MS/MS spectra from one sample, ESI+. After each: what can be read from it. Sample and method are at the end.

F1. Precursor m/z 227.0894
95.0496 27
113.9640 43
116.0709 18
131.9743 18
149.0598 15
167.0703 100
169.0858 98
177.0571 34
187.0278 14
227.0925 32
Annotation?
Fragments with one fitting formula: 116.0709 C5H10NO2+. No formula scored well. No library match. tR 0.5 min.

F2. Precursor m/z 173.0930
84.0814 13 C5H10N+ (loss of C2H3NO3)
95.0496 5 C6H7O+ (loss of CH6N2O2)
96.0449 10 C5H6NO+ (loss of C2H7NO2)
112.0760 100 C6H10NO+ (loss of CH3NO2)
113.0793 8
116.0708 8 C5H10NO2+ (loss of C2H3NO)
130.0879 11
141.9958 17
149.9404 10
151.9398 4
Annotation?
Ion C7H13N2O3+, likely [M+H]+ of C7H12N2O3; structure open. tR 0.5 min.

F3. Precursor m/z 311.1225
84.0449 40 C4H6NO+
123.0442 15 C7H7O2+
136.0757 100 C8H10NO+ tyrosine immonium
147.0440 11 C9H7O2+
165.0546 79 C9H9O3+
182.0811 86 C9H12NO3+
183.0847 12
202.0860 11 C12H12NO2+
247.1074 28 C13H15N2O3+ (loss of CH2O2 + H2O)
293.1110 17
Which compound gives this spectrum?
Likely Glutamyltyrosine, NC(CCC(=O)NC(Cc1ccc(O)cc1)C(=O)O)C(=O)O (C14H18N2O6, [M+H]+). Class: Carboxylic acids and derivatives. tR 0.5 min.
Structure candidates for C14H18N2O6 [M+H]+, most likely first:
- Glutamyltyrosine, NC(CCC(=O)NC(Cc1ccc(O)cc1)C(=O)O)C(=O)O, p=0.86
- none of these, p=0.14

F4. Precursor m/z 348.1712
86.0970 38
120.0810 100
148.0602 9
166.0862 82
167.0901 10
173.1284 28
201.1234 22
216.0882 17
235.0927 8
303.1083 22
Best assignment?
Fragments with one fitting formula: 120.0810 C8H10N+, 86.0970 C5H12N+. No formula scored well. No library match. tR 0.6 min.

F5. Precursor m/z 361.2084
86.0970 100 C5H12N+
120.0658 13 C4H10NO3+
129.1024 9 C6H13N2O+
131.1179 12 C6H15N2O+
143.1178 14 C7H15N2O+
187.1469 15
201.1233 22 C9H17N2O3+
215.1389 17 C10H19N2O3+
230.1132 10 C9H16N3O4+
242.1497 15 C11H20N3O3+
Annotation?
Tentatively Leu-Gln-Thr, CC(C)CC(N)C(=O)NC(CCC(N)=O)C(=O)NC(C(=O)O)C(C)O or a related isomer (C15H28N4O6, [M+H]+). tR 0.6 min.
Structure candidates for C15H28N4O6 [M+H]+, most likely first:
- Leu-Gln-Thr, CC(C)CC(N)C(=O)NC(CCC(N)=O)C(=O)NC(C(=O)O)C(C)O, p=0.33
- Leu-Thr-Gln, CC(C)CC(N)C(=O)NC(C(=O)NC(CCC(N)=O)C(=O)O)C(C)O, p=0.05
- Ile-Gln-Thr, CCC(C)C(N)C(=O)NC(CCC(N)=O)C(=O)NC(C(=O)O)C(C)O, p=0.05
- none of these, p=0.57

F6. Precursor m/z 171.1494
83.0861 17 C6H11+ (loss of C3H8N2O)
89.0715 59 C3H9N2O+ (loss of C6H10)
95.0870 6
97.1028 7
99.0453 5
107.0871 7
111.0444 15
125.0978 5
139.0390 17
171.1492 100 precursor
Identity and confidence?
Ion C9H19N2O+, likely [M+H]+ of C9H18N2O; structure open. tR 0.1 min.
Structure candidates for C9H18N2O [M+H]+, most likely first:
- 3-Cyclohexyl-1,1-dimethylurea, CN(C)C(=O)NC1CCCCC1, p=0.25
- 1-Cyclohexyl-3-ethylurea, CCNC(=O)NC1CCCCC1, p=0.05
- none of these, p=0.70

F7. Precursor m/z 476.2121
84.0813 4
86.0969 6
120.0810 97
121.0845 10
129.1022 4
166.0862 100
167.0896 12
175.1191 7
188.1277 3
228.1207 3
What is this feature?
Fragments with one fitting formula: 120.0810 C8H10N+, 86.0969 C5H12N+. No formula scored well. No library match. tR 0.6 min.

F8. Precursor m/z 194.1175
84.0814 27 C5H10N+
86.0970 39 C5H12N+
87.0446 19 C4H7O2+
89.0602 62
108.0811 22 C7H10N+ (loss of C4H6O2)
129.1024 25
135.0441 36 C8H7O2+ (loss of C3H9N)
173.0121 18
191.0229 20
194.1175 100 precursor
Annotation?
Ion C11H16NO2+, likely [M+H]+ of C11H15NO2; structure open. tR 0.5 min.

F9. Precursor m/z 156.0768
95.0608 7 C5H7N2+ (loss of CH3NO2)
97.0289 6 C5H5O2+ (loss of CH5N3)
97.0652 13
110.0716 100 C5H8N3+ histidine immonium
111.0746 5
111.0808 10
112.0760 5
132.9583 5
139.0755 9
156.0767 20 precursor
Which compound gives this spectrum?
Likely histidine, NC(Cc1c[nH]cn1)C(=O)O (C6H9N3O2, [M+H]+). tR 0.5 min.
Structure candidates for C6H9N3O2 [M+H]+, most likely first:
- histidine, NC(Cc1c[nH]cn1)C(=O)O, p=0.77
- 2-(2-amino-1H-imidazol-5-yl)propanoic acid, CC(C(=O)O)c1cnc(N)[nH]1, p=0.04
- none of these, p=0.19

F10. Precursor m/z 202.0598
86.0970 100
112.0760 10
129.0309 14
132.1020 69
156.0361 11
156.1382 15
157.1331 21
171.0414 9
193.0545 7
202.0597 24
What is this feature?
No formula scored well. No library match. tR 0.6 min.

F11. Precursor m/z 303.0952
86.0970 100 C5H12N+
110.0716 17
120.0656 8 C4H10NO3+
143.1179 60
157.1335 38
171.1128 14
173.0921 12 C7H13N2O3+
185.1283 19
191.1025 9
243.0628 57 C12H12NaO4+ (loss of CH4N2O)
Best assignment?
Tentatively H-phe-asp-oh, NC(Cc1ccccc1)C(=O)NC(CC(=O)O)C(=O)O or a related isomer (C13H16N2O5, [M+Na]+). Class: Carboxylic acids and derivatives. This ion alone may not settle the call. tR 0.6 min.

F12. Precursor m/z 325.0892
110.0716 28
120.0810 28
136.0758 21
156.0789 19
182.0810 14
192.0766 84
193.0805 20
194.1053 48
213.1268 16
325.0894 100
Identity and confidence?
Fragments with one fitting formula: 136.0758 C8H10NO+, 120.0810 C8H10N+. No formula scored well. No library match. tR 0.6 min.

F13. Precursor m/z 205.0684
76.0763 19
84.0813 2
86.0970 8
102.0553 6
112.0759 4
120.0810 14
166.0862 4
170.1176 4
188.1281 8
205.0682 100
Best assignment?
Fragments with one fitting formula: 112.0759 C6H10NO+, 102.0553 C4H8NO2+, 84.0813 C5H10N+. No formula scored well. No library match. tR 0.5 min.

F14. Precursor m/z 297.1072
85.0402 24 C3H5N2O+
88.0398 32 C3H6NO2+
120.0810 20 C8H10N+
136.0757 81 C8H10NO+
152.0567 100
165.0546 61 C9H9O3+
166.0746 51 C8H10N2O2+•
182.0812 68 C9H12NO3+
216.0654 22 C12H10NO3+ (loss of CH7NO3)
251.1024 32 C12H15N2O4+ (loss of CH2O2)
What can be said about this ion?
Composition C13H17N2O6+; not identified further. Class: Carboxylic acids and derivatives. tR 0.6 min.

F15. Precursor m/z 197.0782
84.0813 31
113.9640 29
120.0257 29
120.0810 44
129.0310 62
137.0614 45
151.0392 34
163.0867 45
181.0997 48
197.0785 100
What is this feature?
Fragments with one fitting formula: 120.0810 C8H10N+. No formula scored well. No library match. tR 0.5 min.

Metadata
Source: Homo sapiens
Instrument: Q Exactive
Preparation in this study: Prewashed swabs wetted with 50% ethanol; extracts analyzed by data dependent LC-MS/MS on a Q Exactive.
Material: skin and surface swab
Extract: 50% ethanol swab
Project: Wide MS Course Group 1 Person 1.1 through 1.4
